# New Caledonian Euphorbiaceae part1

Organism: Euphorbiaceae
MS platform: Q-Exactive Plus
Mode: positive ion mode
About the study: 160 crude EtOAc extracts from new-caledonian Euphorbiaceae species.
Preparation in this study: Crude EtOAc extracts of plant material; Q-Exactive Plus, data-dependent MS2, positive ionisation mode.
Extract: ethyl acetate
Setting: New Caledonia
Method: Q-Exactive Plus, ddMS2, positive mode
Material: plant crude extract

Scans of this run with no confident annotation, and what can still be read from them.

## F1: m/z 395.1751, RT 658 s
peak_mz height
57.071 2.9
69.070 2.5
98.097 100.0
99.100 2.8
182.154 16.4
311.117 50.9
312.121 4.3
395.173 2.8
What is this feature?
Fragments with one fitting formula: 98.097 C6H12N+.

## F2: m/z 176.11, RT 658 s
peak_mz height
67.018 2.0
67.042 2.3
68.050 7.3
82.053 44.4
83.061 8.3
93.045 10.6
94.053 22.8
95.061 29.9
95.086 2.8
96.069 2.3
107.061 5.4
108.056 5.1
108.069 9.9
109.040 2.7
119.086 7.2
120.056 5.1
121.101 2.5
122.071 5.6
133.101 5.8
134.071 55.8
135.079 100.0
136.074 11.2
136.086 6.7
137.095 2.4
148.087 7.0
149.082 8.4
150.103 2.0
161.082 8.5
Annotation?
No confident match or formula.

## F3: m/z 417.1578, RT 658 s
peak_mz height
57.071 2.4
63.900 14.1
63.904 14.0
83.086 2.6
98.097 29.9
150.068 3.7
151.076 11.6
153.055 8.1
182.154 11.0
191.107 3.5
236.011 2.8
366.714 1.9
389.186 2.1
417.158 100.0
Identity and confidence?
Fragments with one fitting formula: 153.055 C8H9O3+, 151.076 C9H11O2+, 98.097 C6H12N+, 83.086 C6H11+.

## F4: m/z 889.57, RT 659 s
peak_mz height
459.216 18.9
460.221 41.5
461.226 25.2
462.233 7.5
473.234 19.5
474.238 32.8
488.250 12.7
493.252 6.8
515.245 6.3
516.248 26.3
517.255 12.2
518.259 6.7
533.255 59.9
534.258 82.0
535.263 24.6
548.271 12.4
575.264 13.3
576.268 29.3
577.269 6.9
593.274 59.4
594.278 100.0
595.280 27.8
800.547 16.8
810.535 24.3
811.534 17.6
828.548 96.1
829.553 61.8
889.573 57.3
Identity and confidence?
C55H75N4O6+; most likely C55H74N4O6 as [M+H]+. No structure assigned. What was isolated is the M+2 isotope of that ion.

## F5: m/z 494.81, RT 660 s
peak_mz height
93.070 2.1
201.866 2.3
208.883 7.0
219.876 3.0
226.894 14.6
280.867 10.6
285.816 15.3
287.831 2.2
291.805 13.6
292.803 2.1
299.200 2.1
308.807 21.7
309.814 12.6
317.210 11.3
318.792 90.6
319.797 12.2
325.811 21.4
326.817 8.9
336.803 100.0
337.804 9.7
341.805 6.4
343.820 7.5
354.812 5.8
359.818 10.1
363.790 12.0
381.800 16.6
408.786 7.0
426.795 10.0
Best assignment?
Reads as inorganic or metal-containing ion.
